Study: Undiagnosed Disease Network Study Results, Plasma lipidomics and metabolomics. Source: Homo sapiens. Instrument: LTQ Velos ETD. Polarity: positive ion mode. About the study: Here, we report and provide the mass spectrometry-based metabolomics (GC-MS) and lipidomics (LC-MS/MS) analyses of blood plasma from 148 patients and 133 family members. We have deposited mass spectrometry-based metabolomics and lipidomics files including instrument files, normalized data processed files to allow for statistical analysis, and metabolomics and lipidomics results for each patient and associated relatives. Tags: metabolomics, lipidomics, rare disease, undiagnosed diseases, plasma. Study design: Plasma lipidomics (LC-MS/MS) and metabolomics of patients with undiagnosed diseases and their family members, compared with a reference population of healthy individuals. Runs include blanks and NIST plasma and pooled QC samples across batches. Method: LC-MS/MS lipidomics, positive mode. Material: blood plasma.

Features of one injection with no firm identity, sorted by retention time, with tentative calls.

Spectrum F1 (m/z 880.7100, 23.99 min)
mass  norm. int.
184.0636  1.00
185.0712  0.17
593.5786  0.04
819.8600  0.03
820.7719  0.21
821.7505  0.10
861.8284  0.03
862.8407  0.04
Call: Tentative composition C52H99NO7P+. A better scan would help confirm this.

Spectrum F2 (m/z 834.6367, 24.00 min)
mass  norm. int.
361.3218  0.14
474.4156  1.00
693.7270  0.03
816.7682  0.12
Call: Tentative composition C49H89NO7P+.

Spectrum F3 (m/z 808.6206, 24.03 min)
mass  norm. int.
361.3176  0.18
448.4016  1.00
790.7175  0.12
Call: The ion is C47H87NO7P+. A better scan would help confirm this.

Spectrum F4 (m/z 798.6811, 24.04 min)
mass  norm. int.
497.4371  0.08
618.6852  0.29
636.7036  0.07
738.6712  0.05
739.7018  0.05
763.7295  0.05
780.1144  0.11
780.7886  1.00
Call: The ion is C47H92NO8+. A better scan would help confirm this.

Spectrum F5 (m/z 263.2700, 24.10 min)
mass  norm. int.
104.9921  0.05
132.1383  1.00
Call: Tentative composition C14H35N2O2+.
Peak formulas, by exact mass: 132.1383: C7H18NO+ loss of C7H17NO

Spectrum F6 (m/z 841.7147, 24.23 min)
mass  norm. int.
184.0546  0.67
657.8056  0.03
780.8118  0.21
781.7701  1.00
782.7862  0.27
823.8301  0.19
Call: Tentative composition C49H98N2O6P+. A better scan would help confirm this. Much of the strong signal is not assigned to this ion.

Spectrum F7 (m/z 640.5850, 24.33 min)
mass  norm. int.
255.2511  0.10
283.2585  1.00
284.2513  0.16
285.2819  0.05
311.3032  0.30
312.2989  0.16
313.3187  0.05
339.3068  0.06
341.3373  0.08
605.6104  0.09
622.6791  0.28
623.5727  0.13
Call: The ion is C39H78NO5+. A better scan would help confirm this. Much of the strong signal is not assigned to this ion.

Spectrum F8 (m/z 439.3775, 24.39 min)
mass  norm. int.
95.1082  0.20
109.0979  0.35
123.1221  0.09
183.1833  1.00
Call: Tentative composition C27H51O4+. A better scan would help confirm this. Much of the strong signal is not assigned to this ion.

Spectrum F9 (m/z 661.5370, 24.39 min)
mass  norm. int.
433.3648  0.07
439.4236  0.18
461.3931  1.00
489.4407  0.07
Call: The ion is C39H74NaO6+. A better scan would help confirm this.

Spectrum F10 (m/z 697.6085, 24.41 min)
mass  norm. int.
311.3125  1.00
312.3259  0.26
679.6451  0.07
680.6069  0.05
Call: The ion is C41H81N2O6+. This ion alone may not settle the call. Much of the strong signal is not assigned to this ion.

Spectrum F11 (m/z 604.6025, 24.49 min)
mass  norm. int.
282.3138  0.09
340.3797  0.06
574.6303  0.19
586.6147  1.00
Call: Tentative composition C40H78NO2+. A better scan would help confirm this. Much of the strong signal is not assigned to this ion.

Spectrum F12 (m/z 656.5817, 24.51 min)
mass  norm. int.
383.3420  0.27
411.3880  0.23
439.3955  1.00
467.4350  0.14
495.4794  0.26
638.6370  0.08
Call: The ion is C39H78NO6+. A better scan would help confirm this.

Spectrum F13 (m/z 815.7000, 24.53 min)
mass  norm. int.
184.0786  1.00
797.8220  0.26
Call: The ion is C47H96N2O6P+. A better scan would help confirm this. Much of the strong signal is not assigned to this ion.

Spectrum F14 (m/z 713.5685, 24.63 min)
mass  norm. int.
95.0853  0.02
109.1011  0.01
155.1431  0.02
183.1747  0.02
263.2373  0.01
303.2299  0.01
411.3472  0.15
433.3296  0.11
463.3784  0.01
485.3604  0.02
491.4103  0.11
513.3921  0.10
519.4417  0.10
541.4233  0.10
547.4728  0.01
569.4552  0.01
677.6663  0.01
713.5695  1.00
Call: Tentative composition C43H78NaO6+.
Peak formulas, by exact mass: 95.0853: C7H11+; 109.1011: C8H13+; 155.1431: C10H19O+; 183.1747: C12H23O+; 263.2373: C18H31O+; 303.2299: C18H32NaO2+; 411.3472: C25H47O4+; 463.3784: C29H51O4+; 485.3604: C29H50NaO4+; 491.4103: C31H55O4+; 513.3921: C31H54NaO4+; 519.4417: C33H59O4+ loss of C10H19NaO2; 541.4233: C33H58NaO4+ loss of C10H20O2; 547.4728: C35H63O4+ loss of C8H15NaO2; 569.4552: C35H62NaO4+ loss of C8H16O2; 713.5695: C43H78NaO6+ precursor

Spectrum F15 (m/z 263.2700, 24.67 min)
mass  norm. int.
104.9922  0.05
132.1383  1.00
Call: Tentative composition C14H35N2O2+.
Peak formulas, by exact mass: 132.1383: C7H18NO+ loss of C7H17NO
